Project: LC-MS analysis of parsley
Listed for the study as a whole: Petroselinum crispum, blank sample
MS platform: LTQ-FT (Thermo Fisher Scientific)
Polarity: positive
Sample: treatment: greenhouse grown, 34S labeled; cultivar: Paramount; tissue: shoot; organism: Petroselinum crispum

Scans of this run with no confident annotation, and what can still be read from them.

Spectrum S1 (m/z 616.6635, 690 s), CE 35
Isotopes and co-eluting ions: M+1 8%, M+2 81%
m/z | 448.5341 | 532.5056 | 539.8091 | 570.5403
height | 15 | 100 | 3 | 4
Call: Likely inorganic or metal-containing ion. Confidence 0.65.

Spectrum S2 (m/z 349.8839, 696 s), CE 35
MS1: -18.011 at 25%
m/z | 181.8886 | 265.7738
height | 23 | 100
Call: Likely inorganic or metal-containing ion. Confidence 0.65.

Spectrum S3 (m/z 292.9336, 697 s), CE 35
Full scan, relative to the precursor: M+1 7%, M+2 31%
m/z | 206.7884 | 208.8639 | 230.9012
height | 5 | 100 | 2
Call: Likely inorganic or metal-containing ion. Confidence 0.65.

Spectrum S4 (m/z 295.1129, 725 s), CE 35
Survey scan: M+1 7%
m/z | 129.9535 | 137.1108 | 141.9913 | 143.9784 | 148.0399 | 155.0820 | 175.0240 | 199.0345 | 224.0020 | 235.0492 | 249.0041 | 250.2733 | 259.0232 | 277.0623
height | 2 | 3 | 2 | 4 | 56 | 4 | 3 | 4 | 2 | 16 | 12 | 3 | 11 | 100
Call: Tentative composition C10H19N2O8+. Another ion of the same compound would help confirm this. Much of the strong signal is not assigned to this ion.

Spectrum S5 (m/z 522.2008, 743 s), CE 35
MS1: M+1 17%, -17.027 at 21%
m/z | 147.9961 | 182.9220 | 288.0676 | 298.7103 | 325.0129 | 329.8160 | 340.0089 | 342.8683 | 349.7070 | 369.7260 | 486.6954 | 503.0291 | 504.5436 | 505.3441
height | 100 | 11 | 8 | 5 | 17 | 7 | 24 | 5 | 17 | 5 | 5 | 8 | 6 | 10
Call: Ranked ion formulas (unconfirmed): C32H29FN3OS+ (score 0.24, explains 44%).

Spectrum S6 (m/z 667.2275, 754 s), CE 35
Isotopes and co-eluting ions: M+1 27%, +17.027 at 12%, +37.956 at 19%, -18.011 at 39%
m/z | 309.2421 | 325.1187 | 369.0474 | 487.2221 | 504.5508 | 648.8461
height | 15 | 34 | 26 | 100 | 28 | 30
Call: Ranked ion formulas (unconfirmed): C37H35N2O10+ (score 0.12, explains 70%).

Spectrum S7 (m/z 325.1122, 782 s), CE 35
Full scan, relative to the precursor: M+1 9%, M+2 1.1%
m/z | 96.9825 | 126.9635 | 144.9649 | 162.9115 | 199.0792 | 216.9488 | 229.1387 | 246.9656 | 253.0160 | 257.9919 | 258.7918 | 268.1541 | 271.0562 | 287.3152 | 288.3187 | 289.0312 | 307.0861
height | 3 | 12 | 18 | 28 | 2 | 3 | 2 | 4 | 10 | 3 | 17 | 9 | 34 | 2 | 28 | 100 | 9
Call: Tentative composition C12H21O10+. Another ion of the same compound would help confirm this. Much of the strong signal is not assigned to this ion.

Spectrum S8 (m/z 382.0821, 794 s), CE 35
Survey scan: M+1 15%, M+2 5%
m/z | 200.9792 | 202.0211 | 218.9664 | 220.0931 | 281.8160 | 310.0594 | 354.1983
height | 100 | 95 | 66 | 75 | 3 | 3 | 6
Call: Tentative composition C15H18NaO10+. The selected precursor is its M+1 isotope peak.

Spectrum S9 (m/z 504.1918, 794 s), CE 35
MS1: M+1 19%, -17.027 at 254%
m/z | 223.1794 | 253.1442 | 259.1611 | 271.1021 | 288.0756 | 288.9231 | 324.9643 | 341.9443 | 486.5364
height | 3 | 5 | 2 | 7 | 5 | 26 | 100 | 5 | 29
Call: Ion formula C18H34NO15+; adduct and structure open. Another ion of the same compound would help confirm this. Much of the strong signal is not assigned to this ion.

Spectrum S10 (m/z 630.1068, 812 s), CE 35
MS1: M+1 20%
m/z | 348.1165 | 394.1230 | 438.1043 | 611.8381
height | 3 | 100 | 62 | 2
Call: Ranked ion formulas (unconfirmed): C21H29NO19P+ (score 0.34, explains 89%).

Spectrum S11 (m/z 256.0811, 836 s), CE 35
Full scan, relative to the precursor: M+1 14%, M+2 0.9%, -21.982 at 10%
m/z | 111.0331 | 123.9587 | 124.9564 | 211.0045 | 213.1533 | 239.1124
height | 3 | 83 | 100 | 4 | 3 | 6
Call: Tentative composition C11H14NO6+. This scan alone may not settle the call. Much of the strong signal is not assigned to this ion.

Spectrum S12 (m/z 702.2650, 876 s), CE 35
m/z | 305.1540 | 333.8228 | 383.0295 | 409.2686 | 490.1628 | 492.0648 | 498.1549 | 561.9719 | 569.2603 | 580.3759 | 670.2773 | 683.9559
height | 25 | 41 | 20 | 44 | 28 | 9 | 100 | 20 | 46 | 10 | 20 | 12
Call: Ranked ion formulas (unconfirmed): C37H40N3O11+ (score 0.11, explains 68%).

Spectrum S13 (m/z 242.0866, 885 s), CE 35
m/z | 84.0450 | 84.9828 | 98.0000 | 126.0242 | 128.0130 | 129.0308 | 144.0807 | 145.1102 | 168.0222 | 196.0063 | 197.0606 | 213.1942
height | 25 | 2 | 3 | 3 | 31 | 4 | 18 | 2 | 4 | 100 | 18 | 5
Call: No annotation. The spectrum may be mixed.

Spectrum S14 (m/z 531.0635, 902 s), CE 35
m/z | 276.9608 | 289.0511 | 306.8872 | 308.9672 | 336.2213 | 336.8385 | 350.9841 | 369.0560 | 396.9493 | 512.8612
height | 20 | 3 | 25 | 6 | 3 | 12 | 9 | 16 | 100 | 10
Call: Likely inorganic or metal-containing ion. Confidence 0.65.

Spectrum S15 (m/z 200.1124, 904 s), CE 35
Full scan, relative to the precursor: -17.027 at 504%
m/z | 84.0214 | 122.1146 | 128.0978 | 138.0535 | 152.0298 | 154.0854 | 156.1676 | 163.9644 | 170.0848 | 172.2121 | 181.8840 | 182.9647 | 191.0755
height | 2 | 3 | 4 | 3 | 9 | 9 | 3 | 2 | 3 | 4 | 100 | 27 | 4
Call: Tentative composition C6H18NO6+. Another ion of the same compound would help confirm this. Much of the strong signal is not assigned to this ion.

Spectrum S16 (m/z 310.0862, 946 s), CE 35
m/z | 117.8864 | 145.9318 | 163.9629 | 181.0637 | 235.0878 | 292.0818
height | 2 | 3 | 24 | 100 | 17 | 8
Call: Ranked ion formulas (unconfirmed): C13H16N3O4S+ (score 0.10, explains 41%).
